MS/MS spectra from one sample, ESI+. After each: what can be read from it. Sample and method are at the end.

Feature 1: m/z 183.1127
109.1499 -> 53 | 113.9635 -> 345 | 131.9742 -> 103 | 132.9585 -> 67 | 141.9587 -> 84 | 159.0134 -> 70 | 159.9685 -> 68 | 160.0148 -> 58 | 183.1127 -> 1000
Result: Tentative composition C9H15N2O2+. Retention time: 0.4 min.

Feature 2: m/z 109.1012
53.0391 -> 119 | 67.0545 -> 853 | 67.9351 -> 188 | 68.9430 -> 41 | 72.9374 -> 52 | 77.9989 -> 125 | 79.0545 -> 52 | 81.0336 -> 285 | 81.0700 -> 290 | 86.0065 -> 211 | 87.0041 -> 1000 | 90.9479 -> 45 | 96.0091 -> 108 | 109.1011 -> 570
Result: Ion formula C8H13+; adduct and structure open. Retention time: 4.7 min.

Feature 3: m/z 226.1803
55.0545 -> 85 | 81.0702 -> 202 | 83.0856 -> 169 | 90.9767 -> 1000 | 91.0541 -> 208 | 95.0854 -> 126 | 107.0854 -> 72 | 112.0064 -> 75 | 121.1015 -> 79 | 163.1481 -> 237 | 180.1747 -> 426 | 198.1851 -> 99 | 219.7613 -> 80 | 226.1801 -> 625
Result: Tentative composition C13H24NO2+. Retention time: 5.2 min.
Peak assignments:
  55.0545 C4H7+
  81.0702 C6H9+
  83.0856 C6H11+
  91.0541 C7H7+
  95.0854 C7H11+
  107.0854 C8H11+
  121.1015 C9H13+
  163.1481 C12H19+ (loss of CH5NO2)
  180.1747 C12H22N+ (loss of CH2O2)
  198.1851 C12H24NO+ (loss of CO)
  226.1801 C13H24NO2+ precursor

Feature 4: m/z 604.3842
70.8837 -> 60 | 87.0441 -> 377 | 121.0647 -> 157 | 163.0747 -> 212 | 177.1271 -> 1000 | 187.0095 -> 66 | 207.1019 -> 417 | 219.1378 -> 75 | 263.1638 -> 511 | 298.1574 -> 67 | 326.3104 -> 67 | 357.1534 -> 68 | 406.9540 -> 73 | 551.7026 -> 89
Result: [M+NH4]+ of C34H50O8, probably Cc1cc(CCC(=O)OCCOCCOCCOC(=O)CCc2cc(C)c(O)c(C(C)(C)C)c2)cc(C(C)(C)C)c1O. Class: Benzene and substituted derivatives. Retention time: 7.2 min.
Peak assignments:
  87.0441 C4H7O2+
  121.0647 C8H9O+
  163.0747 C10H11O2+
  177.1271 C12H17O+ (*Cc1cc(C)c(O)c(C(C)(C)C)c1)
  207.1019 C12H15O3+
  219.1378 C14H19O2+ (*C(=O)CCc1cc(C)c(O)c(C(C)(C)C)c1)
  263.1638 C16H23O3+ (*CCOC(=O)CCc1cc(C)c(O)c(C(C)(C)C)c1)
  357.1534 C17H25O8+
Chance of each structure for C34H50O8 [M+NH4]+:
  Cc1cc(CCC(=O)OCCOCCOCCOC(=O)CCc2cc(C)c(O)c(C(C)(C)C)c2)cc(C(C)(C)C)c1O, p=0.83
  not listed, p=0.17

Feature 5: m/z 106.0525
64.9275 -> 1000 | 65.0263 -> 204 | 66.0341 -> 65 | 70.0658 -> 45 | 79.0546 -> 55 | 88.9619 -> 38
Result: Fragments with one fitting formula: 66.0341 C4H4N+. Formula: undetermined. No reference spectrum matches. Retention time: 7.8 min.

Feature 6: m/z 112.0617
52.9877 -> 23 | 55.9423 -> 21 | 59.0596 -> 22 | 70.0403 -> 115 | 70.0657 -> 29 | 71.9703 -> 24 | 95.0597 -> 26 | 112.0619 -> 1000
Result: Tentatively 1,3,5-Triazine-2,4-diamine, Nc1ncnc(N)n1 (C3H5N5, [M+H]+). Retention time: 8.9 min.

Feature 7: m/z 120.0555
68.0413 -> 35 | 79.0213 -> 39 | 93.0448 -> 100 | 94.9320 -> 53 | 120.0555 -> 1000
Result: C6H6N3+; most likely C6H5N3 as [M+H]+. No structure assigned. Retention time: 9.0 min.

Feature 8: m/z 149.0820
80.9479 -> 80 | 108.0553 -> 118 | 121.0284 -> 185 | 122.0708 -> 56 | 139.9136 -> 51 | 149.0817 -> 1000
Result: Ion formula C7H9N4+; adduct and structure open. Retention time: 9.1 min.

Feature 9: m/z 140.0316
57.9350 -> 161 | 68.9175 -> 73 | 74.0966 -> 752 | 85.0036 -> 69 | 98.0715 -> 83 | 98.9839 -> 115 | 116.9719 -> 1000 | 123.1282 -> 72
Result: Formula: undetermined. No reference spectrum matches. Retention time: 9.1 min.

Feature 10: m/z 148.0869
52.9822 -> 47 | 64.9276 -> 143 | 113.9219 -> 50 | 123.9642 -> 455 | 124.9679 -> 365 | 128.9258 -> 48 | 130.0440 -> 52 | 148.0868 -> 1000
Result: Tentative composition C8H10N3+. This spectrum alone may not be enough to confirm it. Retention time: 10.3 min.

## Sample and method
Source given for the study: environmental samples
MS platform: Q Exactive
Study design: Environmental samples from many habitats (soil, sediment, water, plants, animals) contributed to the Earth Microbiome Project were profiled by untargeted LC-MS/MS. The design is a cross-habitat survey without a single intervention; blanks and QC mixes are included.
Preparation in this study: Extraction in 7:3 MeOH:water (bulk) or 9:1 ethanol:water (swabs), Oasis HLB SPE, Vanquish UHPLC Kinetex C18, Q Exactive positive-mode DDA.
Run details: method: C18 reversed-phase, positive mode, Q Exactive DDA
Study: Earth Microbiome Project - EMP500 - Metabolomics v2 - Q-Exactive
